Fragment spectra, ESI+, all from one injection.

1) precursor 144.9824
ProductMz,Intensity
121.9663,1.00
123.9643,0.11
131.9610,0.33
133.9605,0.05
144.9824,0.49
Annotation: Reads as inorganic or metal-containing ion. Retention 10.2 min.

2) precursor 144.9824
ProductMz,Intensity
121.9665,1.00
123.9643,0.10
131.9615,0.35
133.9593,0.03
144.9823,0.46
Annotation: Reads as inorganic or metal-containing ion. Retention 10.2 min.

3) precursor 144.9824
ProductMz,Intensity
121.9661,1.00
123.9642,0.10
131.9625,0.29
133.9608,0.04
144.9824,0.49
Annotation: Reads as inorganic or metal-containing ion. Retention 10.3 min.

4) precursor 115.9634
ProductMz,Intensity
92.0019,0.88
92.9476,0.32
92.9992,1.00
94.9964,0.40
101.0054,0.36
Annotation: Reads as inorganic or metal-containing ion. This scan alone may not settle the call. Retention 10.3 min.

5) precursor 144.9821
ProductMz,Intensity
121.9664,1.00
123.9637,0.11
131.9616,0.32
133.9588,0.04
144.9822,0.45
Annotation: Reads as inorganic or metal-containing ion. Retention 10.3 min.

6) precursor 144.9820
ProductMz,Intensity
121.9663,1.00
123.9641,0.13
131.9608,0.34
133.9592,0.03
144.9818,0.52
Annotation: Reads as inorganic or metal-containing ion. Retention 10.3 min.

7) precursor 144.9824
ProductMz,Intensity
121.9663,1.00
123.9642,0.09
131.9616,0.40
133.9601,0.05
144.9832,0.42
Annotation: Reads as inorganic or metal-containing ion. Retention 10.3 min.

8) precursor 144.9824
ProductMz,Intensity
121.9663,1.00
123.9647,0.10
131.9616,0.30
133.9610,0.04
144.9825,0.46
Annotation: Reads as inorganic or metal-containing ion. Retention 10.3 min.

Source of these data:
Sample origin: Citrus sinensis
Instrument: maXis 4G
Preparation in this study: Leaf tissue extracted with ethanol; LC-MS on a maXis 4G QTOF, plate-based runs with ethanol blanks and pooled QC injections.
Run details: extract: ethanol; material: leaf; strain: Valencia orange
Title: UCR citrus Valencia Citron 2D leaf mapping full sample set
